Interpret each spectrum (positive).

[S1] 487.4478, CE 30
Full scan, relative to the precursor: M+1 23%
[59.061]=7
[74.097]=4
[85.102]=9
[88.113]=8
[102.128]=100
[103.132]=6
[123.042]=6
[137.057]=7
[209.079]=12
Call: By mass alone: 102.128 C6H16N+, 88.113 C5H14N+, 85.102 C6H13+, 59.061 C2H7N2+. Formula candidates: C28H59N2O4+ 0.33. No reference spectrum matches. Elutes at 8.2 min.

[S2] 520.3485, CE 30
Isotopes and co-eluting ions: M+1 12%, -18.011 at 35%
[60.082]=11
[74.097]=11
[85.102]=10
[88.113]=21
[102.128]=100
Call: Formula candidates: C26H50NO9+ 0.89. Under C26H50NO9+: main product ions: 102.128 C6H16N+, 88.113 C5H14N+, 85.102 C6H13+, 74.097 C4H12N+, 60.082 C3H10N+. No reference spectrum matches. Elutes at 8.0 min.

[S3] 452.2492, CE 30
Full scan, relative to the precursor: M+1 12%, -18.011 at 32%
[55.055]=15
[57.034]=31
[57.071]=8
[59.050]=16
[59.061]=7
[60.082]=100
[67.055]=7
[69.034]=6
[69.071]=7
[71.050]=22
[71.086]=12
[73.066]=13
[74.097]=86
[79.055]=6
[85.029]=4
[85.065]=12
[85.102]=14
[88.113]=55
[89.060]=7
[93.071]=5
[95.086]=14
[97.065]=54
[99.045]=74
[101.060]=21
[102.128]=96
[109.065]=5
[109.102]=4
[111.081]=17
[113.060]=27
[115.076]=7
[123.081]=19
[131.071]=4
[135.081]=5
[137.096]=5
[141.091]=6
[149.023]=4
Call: Formula candidates: C20H38NO10+ 0.89. Under C20H38NO10+: assigned ions: 149.023 C8H5O3+, 141.091 C8H13O2+, 137.096 C9H13O+, 135.081 C9H11O+, 131.071 C6H11O3+, 123.081 C8H11O+, 115.076 C6H11O2+, 113.060 C6H9O2+, 111.081 C7H11O+, 109.102 C8H13+, 109.065 C7H9O+, 101.060 C5H9O2+, 99.045 C5H7O2+, 97.065 C6H9O+, 95.086 C7H11+, 93.071 C7H9+, 89.060 C4H9O2+, 85.102 C6H13+, 85.065 C5H9O+, 85.029 C4H5O2+, 79.055 C6H7+, 73.066 C4H9O+, 71.086 C5H11+, 71.050 C4H7O+, 69.071 C5H9+, 69.034 C4H5O+, 67.055 C5H7+, 59.050 C3H7O+, 57.071 C4H9+, 57.034 C3H5O+, 55.055 C4H7+. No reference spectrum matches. Elutes at 8.1 min.

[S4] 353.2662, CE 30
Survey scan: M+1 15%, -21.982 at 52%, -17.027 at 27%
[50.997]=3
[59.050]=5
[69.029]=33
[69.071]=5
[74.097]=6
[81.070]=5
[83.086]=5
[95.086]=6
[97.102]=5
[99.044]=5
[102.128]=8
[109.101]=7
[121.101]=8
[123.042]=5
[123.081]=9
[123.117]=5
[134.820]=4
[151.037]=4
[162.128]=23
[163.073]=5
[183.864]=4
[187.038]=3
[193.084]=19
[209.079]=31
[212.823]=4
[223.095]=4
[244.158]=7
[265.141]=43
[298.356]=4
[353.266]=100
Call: The ion is C19H38NaO4+. This ion alone may not settle the call. Elutes at 8.2 min.

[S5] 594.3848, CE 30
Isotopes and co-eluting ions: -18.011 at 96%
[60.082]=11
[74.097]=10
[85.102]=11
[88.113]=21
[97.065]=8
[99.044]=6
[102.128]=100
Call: Formula candidates: C29H56NO11+ 0.62. Under C29H56NO11+: fragment formulas: 99.044 C5H7O2+, 97.065 C6H9O+, 85.102 C6H13+. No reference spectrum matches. Elutes at 8.2 min.

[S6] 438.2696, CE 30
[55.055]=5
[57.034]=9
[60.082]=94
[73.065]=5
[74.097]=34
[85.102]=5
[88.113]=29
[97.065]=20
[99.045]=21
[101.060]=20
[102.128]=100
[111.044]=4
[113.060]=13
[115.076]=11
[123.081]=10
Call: Formula candidates: C20H40NO9+ 0.87. Under C20H40NO9+: main product ions: 123.081 C8H11O+, 115.076 C6H11O2+, 113.060 C6H9O2+, 111.044 C6H7O2+, 101.060 C5H9O2+, 99.045 C5H7O2+, 97.065 C6H9O+, 85.102 C6H13+, 73.065 C4H9O+, 57.034 C3H5O+, 55.055 C4H7+. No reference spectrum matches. The spectrum may be mixed. Elutes at 8.1 min.

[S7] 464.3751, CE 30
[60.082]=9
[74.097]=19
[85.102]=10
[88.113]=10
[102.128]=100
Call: Formula candidates: C28H50NO4+ 0.57. Under C28H50NO4+: fragments: 102.128 C6H16N+, 88.113 C5H14N+, 85.102 C6H13+, 74.097 C4H12N+, 60.082 C3H10N+. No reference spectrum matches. The spectrum may be mixed. Elutes at 8.0 min.

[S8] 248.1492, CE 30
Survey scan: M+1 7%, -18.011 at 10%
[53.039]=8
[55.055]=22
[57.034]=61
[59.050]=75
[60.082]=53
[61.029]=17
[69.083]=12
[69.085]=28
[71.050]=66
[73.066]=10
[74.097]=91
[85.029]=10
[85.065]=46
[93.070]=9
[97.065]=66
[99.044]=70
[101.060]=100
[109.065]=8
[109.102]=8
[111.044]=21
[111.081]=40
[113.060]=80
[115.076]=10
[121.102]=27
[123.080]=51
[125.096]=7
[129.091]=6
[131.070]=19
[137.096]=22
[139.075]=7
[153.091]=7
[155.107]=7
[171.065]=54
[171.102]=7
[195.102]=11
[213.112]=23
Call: Best ion formula, uncertain: C11H22NO5+. Elutes at 8.0 min.
Annotated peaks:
- 213.112 = C11H17O4+ (H2O + NH3 lost)
- 195.102 = C11H15O3+ (2 H2O + NH3 lost)
- 171.102 = C9H15O3+ (C2H7NO2 lost)
- 171.065 = C8H11O4+ (C3H11NO lost)
- 155.107 = C9H15O2+ (C2H7NO3 lost)
- 153.091 = C9H13O2+ (C2H9NO3 lost)
- 139.075 = C8H11O2+
- 137.096 = C9H13O+
- 131.070 = C6H11O3+
- 129.091 = C7H13O2+
- 125.096 = C8H13O+
- 123.080 = C8H11O+
- 121.102 = C9H13+
- 115.076 = C6H11O2+
- 113.060 = C6H9O2+
- 111.081 = C7H11O+
- 111.044 = C6H7O2+
- 109.102 = C8H13+
- 109.065 = C7H9O+
- 101.060 = C5H9O2+
- 99.044 = C5H7O2+
- 97.065 = C6H9O+
- 93.070 = C7H9+
- 85.065 = C5H9O+
- 85.029 = C4H5O2+
- 73.066 = C4H9O+
- 71.050 = C4H7O+
- 61.029 = C2H5O2+
- 59.050 = C3H7O+
- 57.034 = C3H5O+
- 55.055 = C4H7+
- 53.039 = C4H5+

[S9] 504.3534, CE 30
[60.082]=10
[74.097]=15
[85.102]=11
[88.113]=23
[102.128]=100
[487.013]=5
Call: Formula candidates: C26H50NO8+ 0.78. Under C26H50NO8+: peaks explained: 102.128 C6H16N+, 88.113 C5H14N+, 85.102 C6H13+, 74.097 C4H12N+, 60.082 C3H10N+. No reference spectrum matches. The spectrum may be mixed. Elutes at 7.9 min.

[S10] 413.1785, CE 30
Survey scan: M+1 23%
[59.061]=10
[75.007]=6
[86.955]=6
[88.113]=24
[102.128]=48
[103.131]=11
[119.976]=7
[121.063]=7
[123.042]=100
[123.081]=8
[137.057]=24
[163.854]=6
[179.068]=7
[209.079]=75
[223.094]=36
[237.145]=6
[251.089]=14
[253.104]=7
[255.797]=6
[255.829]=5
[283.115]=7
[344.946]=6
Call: By mass alone: 123.081 C8H11O+, 102.128 C6H16N+, 88.113 C5H14N+, 75.007 C2H3O3+. No formula scored well. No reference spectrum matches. Elutes at 8.2 min.

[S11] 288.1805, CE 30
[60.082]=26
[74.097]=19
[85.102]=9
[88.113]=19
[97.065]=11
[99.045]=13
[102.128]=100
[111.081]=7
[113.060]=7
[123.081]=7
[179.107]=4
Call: Best ion formula, uncertain: C14H26NO5+. The spectrum may be mixed. Elutes at 8.1 min.
Annotated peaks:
- 179.107 = C11H15O2+
- 123.081 = C8H11O+
- 113.060 = C6H9O2+
- 111.081 = C7H11O+
- 99.045 = C5H7O2+
- 97.065 = C6H9O+
- 85.102 = C6H13+

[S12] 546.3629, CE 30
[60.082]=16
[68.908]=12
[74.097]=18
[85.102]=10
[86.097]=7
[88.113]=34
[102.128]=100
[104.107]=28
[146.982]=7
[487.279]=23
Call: Formula candidates: C28H52NO9+ 0.55. Under C28H52NO9+: peaks explained: 104.107 C5H14NO+, 102.128 C6H16N+, 88.113 C5H14N+, 86.097 C5H12N+, 85.102 C6H13+, 74.097 C4H12N+, 60.082 C3H10N+. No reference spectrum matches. Elutes at 8.1 min.

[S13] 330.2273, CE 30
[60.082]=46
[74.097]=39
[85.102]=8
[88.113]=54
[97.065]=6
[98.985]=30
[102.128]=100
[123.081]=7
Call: Best ion formula, uncertain: C17H32NO5+. This ion alone may not settle the call. The spectrum may be mixed. Elutes at 8.0 min.
Annotated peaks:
- 123.081 = C8H11O+
- 102.128 = C6H16N+
- 97.065 = C6H9O+
- 88.113 = C5H14N+
- 85.102 = C6H13+
- 74.097 = C4H12N+
- 60.082 = C3H10N+

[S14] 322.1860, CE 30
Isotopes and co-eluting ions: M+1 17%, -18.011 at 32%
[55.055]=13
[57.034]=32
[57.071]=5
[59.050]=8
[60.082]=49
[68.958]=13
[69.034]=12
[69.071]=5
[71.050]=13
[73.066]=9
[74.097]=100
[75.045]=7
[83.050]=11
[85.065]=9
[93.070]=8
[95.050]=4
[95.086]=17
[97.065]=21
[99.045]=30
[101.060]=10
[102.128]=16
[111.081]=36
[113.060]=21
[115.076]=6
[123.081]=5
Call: Best ion formula, uncertain: C14H28NO7+. Elutes at 8.0 min.
Annotated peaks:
- 123.081 = C8H11O+
- 115.076 = C6H11O2+
- 113.060 = C6H9O2+
- 111.081 = C7H11O+
- 101.060 = C5H9O2+
- 99.045 = C5H7O2+
- 97.065 = C6H9O+
- 95.086 = C7H11+
- 95.050 = C6H7O+
- 93.070 = C7H9+
- 85.065 = C5H9O+
- 83.050 = C5H7O+
- 75.045 = C3H7O2+
- 73.066 = C4H9O+
- 71.050 = C4H7O+
- 69.071 = C5H9+
- 69.034 = C4H5O+
- 59.050 = C3H7O+
- 57.071 = C4H9+
- 57.034 = C3H5O+
- 55.055 = C4H7+

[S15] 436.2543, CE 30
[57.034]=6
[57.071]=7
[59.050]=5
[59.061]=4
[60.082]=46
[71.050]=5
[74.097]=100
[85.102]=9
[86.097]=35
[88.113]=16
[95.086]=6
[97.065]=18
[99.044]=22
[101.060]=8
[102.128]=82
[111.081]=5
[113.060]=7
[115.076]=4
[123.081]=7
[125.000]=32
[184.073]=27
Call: Best ion formula, uncertain: C20H38NO9+. The call may need more than this one scan. The spectrum may be mixed. Elutes at 8.1 min.
Annotated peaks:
- 184.073 = C9H12O4+•
- 123.081 = C8H11O+
- 115.076 = C6H11O2+
- 113.060 = C6H9O2+
- 111.081 = C7H11O+
- 101.060 = C5H9O2+
- 99.044 = C5H7O2+
- 97.065 = C6H9O+
- 95.086 = C7H11+
- 85.102 = C6H13+
- 71.050 = C4H7O+
- 59.050 = C3H7O+
- 57.071 = C4H9+
- 57.034 = C3H5O+

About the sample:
Sample origin: Homo sapiens
Acquired on: Thermo Q Exactive Orbitrap
Material: pancreatic cancer cells
Extract: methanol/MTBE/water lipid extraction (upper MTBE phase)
Strain: MiaPaCa-2
Sample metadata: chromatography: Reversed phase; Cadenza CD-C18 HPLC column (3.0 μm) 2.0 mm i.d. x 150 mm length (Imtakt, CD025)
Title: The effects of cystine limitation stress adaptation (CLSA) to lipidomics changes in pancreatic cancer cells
